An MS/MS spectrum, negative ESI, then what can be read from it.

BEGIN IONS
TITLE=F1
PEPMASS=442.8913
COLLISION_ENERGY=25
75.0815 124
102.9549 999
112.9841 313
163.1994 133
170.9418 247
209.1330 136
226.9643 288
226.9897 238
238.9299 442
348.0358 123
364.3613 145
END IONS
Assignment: Likely inorganic or metal-containing ion. Estimated probability 0.80. Retention 712 s.

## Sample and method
Organism or sample type: Mus musculus
MS platform: Thermo Q Exactive Plus Orbitrap
Run details: material: liver; treatment: normal diet; method: negative mode, reversed phase C18; genotype: wild type; time: 16 weeks; chromatography: Reversed phase; ACQUITY UPLC CSH C18 (100 x 2.1mm,1.7um)
Dataset: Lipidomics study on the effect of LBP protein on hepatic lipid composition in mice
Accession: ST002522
